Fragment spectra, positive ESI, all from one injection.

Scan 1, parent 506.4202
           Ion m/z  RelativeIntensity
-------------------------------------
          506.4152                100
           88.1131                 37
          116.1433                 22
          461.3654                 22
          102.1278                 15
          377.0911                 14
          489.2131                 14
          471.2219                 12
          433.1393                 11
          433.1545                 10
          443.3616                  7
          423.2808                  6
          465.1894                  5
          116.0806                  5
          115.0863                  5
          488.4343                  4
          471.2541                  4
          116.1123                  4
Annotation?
Fragments with one fitting formula: 116.1433 C7H18N+, 115.0863 C5H11N2O+, 102.1278 C6H16N+, 88.1131 C5H14N+. Formula candidates: C31H56NO4+ (35% of fragment height). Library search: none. Retention 262 s.

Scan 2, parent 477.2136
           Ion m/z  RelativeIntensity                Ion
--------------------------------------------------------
          435.1708                100 C19H33O7P2+ (C3H6 lost)
          477.2157                 83 C22H39O7P2+ precursor
          229.0037                 49
          183.0406                 24
          417.1648                 15
          379.1089                 11 C15H25O7P2+ (C7H14 lost)
          165.0317                  9        C5H10O4P+
          117.0082                  8
          326.9747                  4
Best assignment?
Ion formula probably C22H39O7P2+. Retention 236 s.

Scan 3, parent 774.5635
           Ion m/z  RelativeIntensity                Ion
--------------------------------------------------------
          774.5612                100 C42H81NO9P+ precursor
          756.5527                 83 C42H79NO8P+ (H2O lost)
          184.0725                 21       C5H15NO4P+
Best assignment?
A weak lead: PC 34:2;O, C42H80NO9P, [M+H]+. This scan alone may not settle the call. Retention 262 s.

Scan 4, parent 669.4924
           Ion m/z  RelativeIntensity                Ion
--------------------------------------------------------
          669.4905                100 C35H71N2NaO6P+ precursor
          610.4213                 29 C32H62NNaO6P+ (C3H9N lost)
          486.4286                 18
Best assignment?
C35H71N2NaO6P+; most likely C35H71N2O6P as [M+Na]+. No structure assigned. Likely class: Sphingolipids. Retention 257 s.

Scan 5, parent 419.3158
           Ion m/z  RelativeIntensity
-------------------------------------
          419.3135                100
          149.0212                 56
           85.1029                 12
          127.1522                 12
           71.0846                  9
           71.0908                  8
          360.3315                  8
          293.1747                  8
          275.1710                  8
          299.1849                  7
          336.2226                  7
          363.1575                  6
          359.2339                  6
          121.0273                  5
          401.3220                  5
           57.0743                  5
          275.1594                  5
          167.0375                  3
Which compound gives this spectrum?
Composition C26H43O4+; not identified further. This scan alone may not settle the call. Retention 269 s.

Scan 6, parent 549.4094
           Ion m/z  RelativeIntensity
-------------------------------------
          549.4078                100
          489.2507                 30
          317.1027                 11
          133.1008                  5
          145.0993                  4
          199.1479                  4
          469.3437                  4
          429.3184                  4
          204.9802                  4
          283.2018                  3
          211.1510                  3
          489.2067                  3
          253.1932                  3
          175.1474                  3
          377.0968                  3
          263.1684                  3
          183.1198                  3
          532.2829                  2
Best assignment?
Fragments with one fitting formula: 133.1008 C10H13+. No confident formula. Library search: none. Retention 271 s.

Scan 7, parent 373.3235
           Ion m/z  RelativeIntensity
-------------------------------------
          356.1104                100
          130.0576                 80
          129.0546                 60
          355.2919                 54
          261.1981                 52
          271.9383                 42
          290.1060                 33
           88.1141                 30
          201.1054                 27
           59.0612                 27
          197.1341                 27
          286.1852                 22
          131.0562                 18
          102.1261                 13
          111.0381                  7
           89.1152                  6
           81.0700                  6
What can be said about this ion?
Fragments with one fitting formula: 81.0700 C6H9+, 59.0612 C2H7N2+. No confident formula. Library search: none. Retention 247 s.

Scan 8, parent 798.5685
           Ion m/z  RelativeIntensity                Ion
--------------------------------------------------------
          798.5664                100 C44H81NO9P+ precursor
          391.2845                100        C24H39O4+
          780.5528                 39 C44H79NO8P+ (H2O lost)
          149.0235                 23          C8H5O3+
          184.0728                 11       C5H15NO4P+
          167.0333                  8          C8H7O4+
          279.1578                  8        C16H23O4+
Identity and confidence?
C44H81NO9P+; most likely C44H80NO9P as [M+H]+. No structure assigned. Likely class: Glycerophospholipids. Retention 270 s.

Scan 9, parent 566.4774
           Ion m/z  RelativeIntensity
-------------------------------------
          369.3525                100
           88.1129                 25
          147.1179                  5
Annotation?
Fragments with one fitting formula: 147.1179 C11H15+, 88.1129 C5H14N+. No confident formula. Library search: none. Retention 249 s.

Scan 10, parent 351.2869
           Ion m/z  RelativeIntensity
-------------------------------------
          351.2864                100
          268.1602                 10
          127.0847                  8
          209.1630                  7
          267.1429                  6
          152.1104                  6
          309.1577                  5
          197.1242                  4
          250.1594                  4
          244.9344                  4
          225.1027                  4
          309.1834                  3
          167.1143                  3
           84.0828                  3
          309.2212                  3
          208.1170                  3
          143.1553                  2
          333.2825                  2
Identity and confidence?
Fragments with one fitting formula: 143.1553 C8H19N2+. No confident formula. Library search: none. Retention 233 s.

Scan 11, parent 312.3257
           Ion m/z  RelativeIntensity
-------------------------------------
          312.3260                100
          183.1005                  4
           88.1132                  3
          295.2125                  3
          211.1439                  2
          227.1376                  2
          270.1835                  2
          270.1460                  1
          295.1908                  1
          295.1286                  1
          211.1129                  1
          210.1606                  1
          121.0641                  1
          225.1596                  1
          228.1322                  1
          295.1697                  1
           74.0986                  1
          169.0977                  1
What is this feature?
Fragments with one fitting formula: 88.1132 C5H14N+. No confident formula. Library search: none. Retention 263 s.

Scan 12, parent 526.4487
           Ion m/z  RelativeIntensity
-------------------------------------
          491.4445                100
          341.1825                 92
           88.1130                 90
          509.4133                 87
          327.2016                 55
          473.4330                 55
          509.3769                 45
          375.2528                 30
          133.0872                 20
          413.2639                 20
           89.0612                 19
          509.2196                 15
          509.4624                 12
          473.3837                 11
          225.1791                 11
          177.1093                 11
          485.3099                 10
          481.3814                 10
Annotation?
Fragments with one fitting formula: 88.1130 C5H14N+. No confident formula. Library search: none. Retention 242 s.

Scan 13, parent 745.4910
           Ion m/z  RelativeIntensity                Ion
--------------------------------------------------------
          219.1739                100         C15H23O+
          745.4905                 84 C44H65N4O6+ precursor
          728.4628                 18 C44H62N3O6+ (NH3 lost)
          163.1112                  5         C11H15O+
Which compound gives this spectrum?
[M+NH4]+ of C44H61N3O6; best candidate, uncertain: CC(C)(C)c1cc(Cn2c(=O)n(Cc3cc(C(C)(C)C)c(O)c(C(C)(C)C)c3)c(=O)n(Cc3cc(C(C)(C)C)c(O)c(C(C)(C)C)c3)c2=O)ccc1O. Likely class: Benzene and substituted derivatives. Retention 251 s.
Possible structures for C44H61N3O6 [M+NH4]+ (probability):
CC(C)(C)c1cc(Cn2c(=O)n(Cc3cc(C(C)(C)C)c(O)c(C(C)(C)C)c3)c(=O)n(Cc3cc(C(C)(C)C)c(O)c(C(C)(C)C)c3)c2=O)ccc1O, p=67%
none of these, p=33%

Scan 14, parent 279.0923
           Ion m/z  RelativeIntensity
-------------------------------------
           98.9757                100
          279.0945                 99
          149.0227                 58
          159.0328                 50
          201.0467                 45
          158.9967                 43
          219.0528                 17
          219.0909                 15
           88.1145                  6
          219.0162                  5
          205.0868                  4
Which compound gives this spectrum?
Reads as metal adduct ion. Retention 255 s.

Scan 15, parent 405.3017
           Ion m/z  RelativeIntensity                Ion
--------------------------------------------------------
          405.2986                100 C25H41O4+ precursor
          149.0226                 44          C8H5O3+
          322.2153                 11       C19H30O4+•
           71.0864                 11           C5H11+
          275.1626                  5        C17H23O3+
          261.1468                  5
          293.1730                  4        C17H25O4+
          127.1476                  4           C9H19+
           57.0720                  4
          113.1318                  3           C8H17+
           85.1033                  3
          387.3478                  3
          320.2449                  3
          240.9393                  3
          263.1383                  2
          363.2312                  2
          238.9144                  2
          222.1242                  2
What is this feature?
Tentatively 2-O-(6-methylheptyl) 1-O-nonyl benzene-1,2-dicarboxylate, CCCCCCCCCOC(=O)c1ccccc1C(=O)OCCCCCC(C)C or a related isomer (C25H40O4, [M+H]+). Likely class: Benzene and substituted derivatives. Retention 260 s.

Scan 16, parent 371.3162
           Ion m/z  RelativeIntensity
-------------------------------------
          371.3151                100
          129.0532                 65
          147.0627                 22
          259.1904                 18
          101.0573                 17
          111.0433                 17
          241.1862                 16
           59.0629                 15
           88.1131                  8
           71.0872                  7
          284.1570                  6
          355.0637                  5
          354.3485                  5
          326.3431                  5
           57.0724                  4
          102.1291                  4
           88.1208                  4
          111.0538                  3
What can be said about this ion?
Composition C22H43O4+; not identified further. This scan alone may not settle the call. Retention 250 s.

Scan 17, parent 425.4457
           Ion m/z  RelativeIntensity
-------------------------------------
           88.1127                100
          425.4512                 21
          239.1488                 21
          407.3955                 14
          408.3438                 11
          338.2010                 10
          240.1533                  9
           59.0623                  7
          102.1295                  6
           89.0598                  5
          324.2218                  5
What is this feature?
Fragments with one fitting formula: 89.0598 C4H9O2+, 88.1127 C5H14N+. No confident formula. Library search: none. Retention 271 s.

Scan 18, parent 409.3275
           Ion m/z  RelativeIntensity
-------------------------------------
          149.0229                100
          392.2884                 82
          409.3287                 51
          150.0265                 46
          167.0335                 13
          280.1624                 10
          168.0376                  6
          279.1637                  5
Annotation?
Ion formula probably C23H46NaO4+. Another ion of the same compound would help confirm this. Retention 241 s.

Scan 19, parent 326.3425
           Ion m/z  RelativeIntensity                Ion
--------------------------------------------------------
          326.3412                100 C21H44NO+ precursor
           88.1127                 12          C5H14N+
          284.2924                  5
          309.2282                  4
           89.1166                  1
          242.1831                  1
          239.1489                  1
          225.1225                  1
          241.2043                  1
          291.2301                  1
          225.0884                  1
          127.0836                  1
          309.1710                  1
          309.2832                  1
          284.1970                  1
           84.0811                  1          C5H10N+
          208.1701                  1
          130.1250                  1
Identity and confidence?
C21H44NO+; most likely C21H43NO as [M+H]+. No structure assigned. Retention 259 s.

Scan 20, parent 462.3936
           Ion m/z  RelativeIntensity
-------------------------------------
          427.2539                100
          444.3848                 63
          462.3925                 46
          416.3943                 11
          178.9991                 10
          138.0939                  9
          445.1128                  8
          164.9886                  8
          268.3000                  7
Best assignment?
Composition C29H52NO3+; not identified further. This scan alone may not settle the call. Retention 276 s.

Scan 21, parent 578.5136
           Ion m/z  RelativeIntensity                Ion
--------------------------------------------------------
          561.4861                100 C36H65O4+ (NH3 lost)
          578.5103                 49 C36H68NO4+ precursor
          543.4778                 33 C36H63O3+ (H2O + NH3 lost)
          560.4859                  8
          525.4674                  7 C36H61O2+ (2 H2O + NH3 lost)
          404.2429                  6
          460.3096                  6
          348.1782                  6
          449.3594                  6
          417.3601                  4
          279.2317                  4        C18H31O2+
Identity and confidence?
C36H68NO4+; most likely C36H64O4 as [M+NH4]+. No structure assigned. Retention 249 s.
Possible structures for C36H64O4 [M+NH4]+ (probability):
CCCCCCC1C=CC(CCCCCCCC(=O)O)C(C=CCCCCCCCC(=O)O)C1CCCCCC, p=30%
CCCCCC=CCC1C(CCCCCC)C=CC(CCCCCCCC(=O)O)C1CCCCCCCC(=O)O, p=13%
CCCCCC1C=CC(CCCCCCCCC(=O)O)C(C=CCCCCCCCCC(=O)O)C1CCCCC, p=9%
none of these, p=48%

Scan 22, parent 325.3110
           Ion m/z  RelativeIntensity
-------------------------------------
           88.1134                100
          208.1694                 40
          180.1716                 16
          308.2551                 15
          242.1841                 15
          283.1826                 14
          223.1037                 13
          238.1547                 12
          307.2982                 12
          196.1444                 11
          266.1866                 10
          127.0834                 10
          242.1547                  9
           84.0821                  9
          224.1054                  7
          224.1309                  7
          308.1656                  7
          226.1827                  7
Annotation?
Ion formula probably C21H41O2+. This scan alone may not settle the call. Retention 240 s.

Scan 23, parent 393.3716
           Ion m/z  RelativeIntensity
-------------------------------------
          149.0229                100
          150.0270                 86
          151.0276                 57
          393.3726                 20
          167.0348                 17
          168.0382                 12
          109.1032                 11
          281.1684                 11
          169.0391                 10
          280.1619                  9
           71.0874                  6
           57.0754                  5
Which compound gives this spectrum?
Ion formula probably C26H49O2+. Another ion of the same compound would help confirm this. Much of the strong signal is not assigned to this ion. Retention 273 s.

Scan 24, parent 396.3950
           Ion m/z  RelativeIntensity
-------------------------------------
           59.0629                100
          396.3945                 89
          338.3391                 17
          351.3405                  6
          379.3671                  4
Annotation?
Ion formula probably C24H50N3O+. Another ion of the same compound would help confirm this. Retention 269 s.

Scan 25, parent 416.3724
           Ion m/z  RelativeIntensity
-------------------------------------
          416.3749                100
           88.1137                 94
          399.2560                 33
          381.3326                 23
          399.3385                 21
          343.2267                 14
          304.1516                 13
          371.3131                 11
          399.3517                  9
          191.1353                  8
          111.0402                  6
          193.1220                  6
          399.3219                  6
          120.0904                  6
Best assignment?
Ion formula probably C24H50NO4+. This scan alone may not settle the call. Retention 251 s.

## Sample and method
Organism or sample type: Homo sapiens
Method: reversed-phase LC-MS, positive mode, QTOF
Treatment: rest
Material: plasma
Clinical group: scleroderma, low risk of PAH
Study: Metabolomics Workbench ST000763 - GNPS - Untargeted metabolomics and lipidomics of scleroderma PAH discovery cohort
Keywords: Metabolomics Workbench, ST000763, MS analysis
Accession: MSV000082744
